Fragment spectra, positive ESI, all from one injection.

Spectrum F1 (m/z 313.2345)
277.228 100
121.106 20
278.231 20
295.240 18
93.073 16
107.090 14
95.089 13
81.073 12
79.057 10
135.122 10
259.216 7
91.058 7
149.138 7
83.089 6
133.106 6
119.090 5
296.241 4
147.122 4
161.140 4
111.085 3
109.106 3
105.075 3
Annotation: Ion formula probably C18H33O4+. This scan alone may not settle the call. Some main peaks are unassigned, so the spectrum may be mixed. tR 11.6 min.

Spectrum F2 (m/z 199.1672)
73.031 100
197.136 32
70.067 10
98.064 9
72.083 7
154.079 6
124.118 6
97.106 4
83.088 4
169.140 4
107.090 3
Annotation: Ion formula probably C12H23O2+. Some main peaks are unassigned, so the spectrum may be mixed. tR 12.2 min.

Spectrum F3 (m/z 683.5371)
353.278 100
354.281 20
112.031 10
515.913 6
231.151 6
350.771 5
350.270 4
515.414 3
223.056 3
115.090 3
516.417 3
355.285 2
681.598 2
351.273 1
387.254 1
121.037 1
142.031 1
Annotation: Composition C38H76NaO8+; not identified further. This scan alone may not settle the call. Some main peaks are unassigned, so the spectrum may be mixed. tR 14.4 min.

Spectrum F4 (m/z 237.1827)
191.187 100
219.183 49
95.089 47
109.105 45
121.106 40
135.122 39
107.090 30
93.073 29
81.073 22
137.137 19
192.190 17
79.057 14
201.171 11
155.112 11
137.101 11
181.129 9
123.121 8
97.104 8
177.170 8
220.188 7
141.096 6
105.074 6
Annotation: C15H25O2+; most likely C15H24O2 as [M+H]+. No structure assigned. Some main peaks are unassigned, so the spectrum may be mixed. tR 12.2 min.

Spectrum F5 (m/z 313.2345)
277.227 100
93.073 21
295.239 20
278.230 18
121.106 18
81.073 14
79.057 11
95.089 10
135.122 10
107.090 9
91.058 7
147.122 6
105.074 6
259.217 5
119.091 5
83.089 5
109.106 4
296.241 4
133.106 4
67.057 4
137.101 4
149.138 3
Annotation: Ion formula probably C18H33O4+. This scan alone may not settle the call. Some main peaks are unassigned, so the spectrum may be mixed. tR 11.6 min.

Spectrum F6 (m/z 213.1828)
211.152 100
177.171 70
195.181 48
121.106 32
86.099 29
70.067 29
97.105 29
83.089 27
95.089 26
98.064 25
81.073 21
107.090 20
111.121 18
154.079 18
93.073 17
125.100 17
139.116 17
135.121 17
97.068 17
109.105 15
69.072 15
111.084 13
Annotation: Ion formula probably C13H25O2+. This scan alone may not settle the call. Some main peaks are unassigned, so the spectrum may be mixed. tR 12.3 min.

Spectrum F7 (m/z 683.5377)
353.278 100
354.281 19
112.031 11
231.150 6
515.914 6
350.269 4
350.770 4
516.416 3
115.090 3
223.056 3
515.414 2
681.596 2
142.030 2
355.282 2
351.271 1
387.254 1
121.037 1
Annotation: Composition C38H76NaO8+; not identified further. This scan alone may not settle the call. Some main peaks are unassigned, so the spectrum may be mixed. tR 14.4 min.

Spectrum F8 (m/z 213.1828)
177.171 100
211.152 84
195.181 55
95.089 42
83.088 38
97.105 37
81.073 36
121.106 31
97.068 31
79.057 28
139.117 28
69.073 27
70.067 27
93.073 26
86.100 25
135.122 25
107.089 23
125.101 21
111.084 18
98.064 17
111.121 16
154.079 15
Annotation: Composition C13H25O2+; not identified further. This scan alone may not settle the call. Some main peaks are unassigned, so the spectrum may be mixed. tR 12.4 min.

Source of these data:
Organism or sample type: Burkholderia
MS platform: impact
Genotype: hmgA variant
Strain: Burkholderia cenocepacia J2315 hmgA variant
Medium: LB
Extract: solid-phase extraction
Time: 48 h
Title: Burkholderia trimethoprim LB
Keywords: Burkholderia, Trimethoprim
MassIVE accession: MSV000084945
